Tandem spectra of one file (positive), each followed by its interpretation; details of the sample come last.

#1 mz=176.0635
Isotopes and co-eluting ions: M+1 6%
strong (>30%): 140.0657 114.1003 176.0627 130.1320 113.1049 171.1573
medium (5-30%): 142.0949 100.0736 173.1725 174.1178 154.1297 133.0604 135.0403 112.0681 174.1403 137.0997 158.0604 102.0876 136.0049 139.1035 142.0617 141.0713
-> Unknown. Eluted at 6.5 min. Energy setting: 12.

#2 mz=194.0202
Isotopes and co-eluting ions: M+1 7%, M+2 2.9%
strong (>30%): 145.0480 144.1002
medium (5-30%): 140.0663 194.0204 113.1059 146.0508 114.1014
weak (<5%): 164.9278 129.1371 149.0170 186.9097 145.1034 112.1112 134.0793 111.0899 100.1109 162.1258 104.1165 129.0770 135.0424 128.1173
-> Not annotated. Eluted at 6.5 min. Energy setting: 13.

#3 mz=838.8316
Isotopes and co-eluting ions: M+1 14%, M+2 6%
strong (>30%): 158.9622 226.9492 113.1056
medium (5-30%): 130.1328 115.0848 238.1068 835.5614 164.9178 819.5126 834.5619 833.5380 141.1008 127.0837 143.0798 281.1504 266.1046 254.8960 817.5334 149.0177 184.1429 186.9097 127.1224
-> Probably not a sample metabolite as such: salt cluster ion, C12O12F18Na7+. Eluted at 6.5 min. Energy setting: 65.

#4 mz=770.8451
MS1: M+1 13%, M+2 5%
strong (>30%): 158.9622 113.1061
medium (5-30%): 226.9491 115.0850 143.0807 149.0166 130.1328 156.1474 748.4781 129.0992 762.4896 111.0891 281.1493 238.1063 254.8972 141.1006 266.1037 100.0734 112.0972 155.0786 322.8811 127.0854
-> Low-mass fragments fit 156.1474 C8H18N3+, 130.1328 C6H16N3+, 115.0850 C5H11N2O+, 113.1061 C6H13N2+. Eluted at 6.5 min. Energy setting: 59.2.

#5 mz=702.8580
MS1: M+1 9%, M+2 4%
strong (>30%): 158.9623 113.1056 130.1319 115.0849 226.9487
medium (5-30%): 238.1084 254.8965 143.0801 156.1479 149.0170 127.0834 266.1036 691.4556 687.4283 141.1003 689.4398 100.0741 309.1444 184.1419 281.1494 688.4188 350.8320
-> Low-mass fragments fit 156.1479 C8H18N3+, 143.0801 C6H11N2O2+, 130.1319 C6H16N3+, 115.0849 C5H11N2O+, 113.1056 C6H13N2+. Eluted at 6.5 min. Energy setting: 54.

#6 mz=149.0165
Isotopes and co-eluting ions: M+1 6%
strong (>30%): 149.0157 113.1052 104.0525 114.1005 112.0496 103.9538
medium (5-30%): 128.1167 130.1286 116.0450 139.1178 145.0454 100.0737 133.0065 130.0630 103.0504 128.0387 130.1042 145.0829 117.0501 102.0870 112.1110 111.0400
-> Unknown. Eluted at 6.5 min. Energy setting: 9.

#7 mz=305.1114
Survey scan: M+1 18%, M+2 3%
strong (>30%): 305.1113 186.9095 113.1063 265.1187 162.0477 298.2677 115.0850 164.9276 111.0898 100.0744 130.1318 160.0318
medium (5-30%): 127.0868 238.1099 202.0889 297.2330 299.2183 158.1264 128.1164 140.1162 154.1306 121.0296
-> Ion formula probably C10H22N2NaO5S+. Another ion of the same compound would help confirm this. Eluted at 6.6 min. Energy setting: 22.

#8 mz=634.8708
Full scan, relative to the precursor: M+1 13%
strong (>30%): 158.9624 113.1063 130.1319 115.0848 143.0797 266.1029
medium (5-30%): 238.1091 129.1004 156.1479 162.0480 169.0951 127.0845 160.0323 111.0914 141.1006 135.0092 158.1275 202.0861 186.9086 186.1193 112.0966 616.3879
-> Low-mass fragments fit 156.1479 C8H18N3+, 143.0797 C6H11N2O2+, 130.1319 C6H16N3+, 115.0848 C5H11N2O+, 113.1063 C6H13N2+, 111.0914 C6H11N2+. Eluted at 6.6 min. Energy setting: 48.

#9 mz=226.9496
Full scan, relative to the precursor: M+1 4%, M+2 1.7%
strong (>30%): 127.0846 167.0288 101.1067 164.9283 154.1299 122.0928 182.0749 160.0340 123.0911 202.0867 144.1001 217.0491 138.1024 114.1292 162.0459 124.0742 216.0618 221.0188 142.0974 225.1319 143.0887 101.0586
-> No annotation. Eluted at 6.6 min. Energy setting: 16.

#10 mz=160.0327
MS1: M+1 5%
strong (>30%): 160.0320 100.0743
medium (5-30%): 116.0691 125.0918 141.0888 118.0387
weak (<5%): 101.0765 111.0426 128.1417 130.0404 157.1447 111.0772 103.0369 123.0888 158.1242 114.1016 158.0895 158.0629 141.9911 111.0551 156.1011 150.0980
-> No annotation. Eluted at 6.6 min. Energy setting: 10.

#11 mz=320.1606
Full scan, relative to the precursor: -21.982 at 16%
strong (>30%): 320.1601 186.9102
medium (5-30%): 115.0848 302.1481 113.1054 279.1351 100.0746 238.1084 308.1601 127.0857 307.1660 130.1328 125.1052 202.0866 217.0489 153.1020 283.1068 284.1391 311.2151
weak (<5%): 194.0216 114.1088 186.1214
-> Neutral losses: 2 H2O to 284.1391. Low-mass fragments fit 130.1328 C6H16N3+, 127.0857 C6H11N2O+, 115.0848 C5H11N2O+, 113.1054 C6H13N2+. Eluted at 6.6 min. Energy setting: 23.

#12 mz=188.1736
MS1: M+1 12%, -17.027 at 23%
strong (>30%): 100.0745 [C5H10NO+]
medium (5-30%): 160.0324 188.1740 [C9H22N3O+ precursor] 171.1472 [C9H19N2O+] 185.1368 140.0659 114.1009 [C5H12N3+] 142.0961 117.1003 [C5H13N2O+] 115.0868 130.0850 101.0763 113.1065 [C6H13N2+] 172.1517 130.1321 [C6H16N3+]
weak (<5%): 135.0429 183.1610 146.0579 142.1190 142.9477 113.0684 186.1092
-> Ion formula probably C9H22N3O+. The call may need more than this one scan. Eluted at 6.6 min. Energy setting: 13.
Chance of each structure for C9H21N3O [M+H]+: 0.28 N1-Acetylspermidine, CC(=O)NCCCNCCCCN; 0.03 N8-Acetylspermidine, CC(=O)NCCCCNCCCN; 0.69 not listed

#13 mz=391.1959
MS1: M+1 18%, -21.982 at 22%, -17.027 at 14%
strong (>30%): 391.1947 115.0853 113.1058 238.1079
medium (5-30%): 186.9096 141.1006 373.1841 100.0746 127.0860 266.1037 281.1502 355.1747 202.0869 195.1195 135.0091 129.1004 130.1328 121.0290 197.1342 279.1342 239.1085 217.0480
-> Neutral losses: H2O to 373.1841, 2 H2O to 355.1747. Low-mass fragments fit 130.1328 C6H16N3+, 127.0860 C6H11N2O+, 115.0853 C5H11N2O+, 113.1058 C6H13N2+. Eluted at 6.6 min. Energy setting: 29.

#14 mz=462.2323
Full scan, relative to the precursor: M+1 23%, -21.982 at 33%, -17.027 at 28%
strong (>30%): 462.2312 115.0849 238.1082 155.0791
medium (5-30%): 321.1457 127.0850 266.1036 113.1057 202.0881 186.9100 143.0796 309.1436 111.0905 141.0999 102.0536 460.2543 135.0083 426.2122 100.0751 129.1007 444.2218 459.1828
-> Neutral losses: H2O to 444.2218, 2 H2O to 426.2122. Low-mass fragments fit 143.0796 C6H11N2O2+, 115.0849 C5H11N2O+, 113.1057 C6H13N2+, 111.0905 C6H11N2+, 102.0536 C4H8NO2+, 100.0751 C5H10NO+. Eluted at 6.7 min. Energy setting: 35.

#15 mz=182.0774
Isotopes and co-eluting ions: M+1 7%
strong (>30%): 100.0743 [C5H10NO+] 182.0768 [C7H13NNaO3+ precursor] 171.1478
medium (5-30%): 117.1005 123.0435 [C7H7O2+] 114.0998 136.0741 119.0489 142.0955
weak (<5%): 101.0752 147.0437 170.1637 130.0843 178.0834 140.1152 142.1221 120.0497 172.1479 140.0658 130.1323 165.0544 126.0238
-> Ion formula probably C7H13NNaO3+. Another ion of the same compound would help confirm this. Eluted at 6.7 min. Energy setting: 12.1.

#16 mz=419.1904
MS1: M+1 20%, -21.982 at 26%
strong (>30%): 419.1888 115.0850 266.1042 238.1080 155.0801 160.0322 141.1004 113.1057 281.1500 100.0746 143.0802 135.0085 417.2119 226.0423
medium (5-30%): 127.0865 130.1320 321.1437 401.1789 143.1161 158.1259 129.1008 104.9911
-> Neutral losses: H2O to 401.1789. Low-mass fragments fit 143.0802 C6H11N2O2+, 130.1320 C6H16N3+, 127.0865 C6H11N2O+, 115.0850 C5H11N2O+, 113.1057 C6H13N2+. Eluted at 6.7 min. Energy setting: 31.

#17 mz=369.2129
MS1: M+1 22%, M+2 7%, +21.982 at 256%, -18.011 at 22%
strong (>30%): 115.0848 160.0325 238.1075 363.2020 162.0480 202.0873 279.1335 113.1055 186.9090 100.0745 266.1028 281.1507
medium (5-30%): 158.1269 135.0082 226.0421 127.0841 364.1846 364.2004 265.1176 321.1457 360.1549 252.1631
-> Low-mass fragments fit 158.1269 C7H16N3O+, 115.0848 C5H11N2O+, 113.1055 C6H13N2+. Eluted at 6.8 min. Energy setting: 27.

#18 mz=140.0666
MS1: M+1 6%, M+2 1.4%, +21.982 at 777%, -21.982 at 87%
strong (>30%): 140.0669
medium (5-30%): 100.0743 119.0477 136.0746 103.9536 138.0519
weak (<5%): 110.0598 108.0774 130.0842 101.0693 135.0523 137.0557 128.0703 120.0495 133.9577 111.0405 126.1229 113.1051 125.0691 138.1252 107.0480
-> The ion is C5H11NNaO2+. Another ion of the same compound would help confirm this. Eluted at 6.8 min. Energy setting: 9.

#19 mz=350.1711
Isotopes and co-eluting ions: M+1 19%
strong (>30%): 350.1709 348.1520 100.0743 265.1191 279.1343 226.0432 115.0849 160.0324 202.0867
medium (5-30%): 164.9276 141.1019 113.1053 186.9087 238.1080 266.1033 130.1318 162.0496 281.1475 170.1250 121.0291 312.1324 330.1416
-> Low-mass fragments fit 141.1019 C7H13N2O+, 115.0849 C5H11N2O+. Eluted at 6.8 min. Energy setting: 26.

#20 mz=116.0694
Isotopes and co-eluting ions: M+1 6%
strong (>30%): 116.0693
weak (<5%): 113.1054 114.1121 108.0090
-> Ion formula probably C5H10NO2+. Eluted at 6.8 min. Energy setting: 7.

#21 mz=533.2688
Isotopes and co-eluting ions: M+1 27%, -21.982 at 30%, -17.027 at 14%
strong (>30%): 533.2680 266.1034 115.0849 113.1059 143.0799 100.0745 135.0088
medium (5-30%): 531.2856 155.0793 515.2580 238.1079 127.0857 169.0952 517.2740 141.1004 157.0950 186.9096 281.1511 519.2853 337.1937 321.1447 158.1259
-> Tentative formulas, best first: C23H42N4O8P+ (score 0.66, explains 87%); C31H35F2N4O2+ (score 0.16, explains 87%); C28H36F3N4O3+ (score 0.11, explains 87%). If right, neutral C23H41N4O8P, [M+H]+. If C23H42N4O8P+: assigned ions: 515.2580 C23H40N4O7P+, 169.0952 C8H13N2O2+, 157.0950 C7H13N2O2+, 155.0793 C7H11N2O2+, 143.0799 C6H11N2O2+, 141.1004 C7H13N2O+, 127.0857 C6H11N2O+, 115.0849 C5H11N2O+, 113.1059 C6H13N2+, 100.0745 C5H10NO+. Neutral losses: H2O to 515.2580. Eluted at 6.8 min. Energy setting: 40.2.

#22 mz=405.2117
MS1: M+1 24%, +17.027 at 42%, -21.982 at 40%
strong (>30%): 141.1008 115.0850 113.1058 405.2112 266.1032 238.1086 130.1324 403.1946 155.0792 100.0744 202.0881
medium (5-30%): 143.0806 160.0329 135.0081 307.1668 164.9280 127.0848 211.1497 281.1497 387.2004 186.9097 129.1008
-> Neutral losses: H2O to 387.2004. Low-mass fragments fit 130.1324 C6H16N3+, 115.0850 C5H11N2O+, 113.1058 C6H13N2+. Eluted at 6.8 min. Energy setting: 30.

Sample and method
Sample origin: Homo sapiens
MS platform: Agilent 6550 QTOF
Sample: clinical group: unexplained infertility; method: HILIC positive mode; material: follicular fluid; sample source: Follicular fluid; fertility status: UI
Title: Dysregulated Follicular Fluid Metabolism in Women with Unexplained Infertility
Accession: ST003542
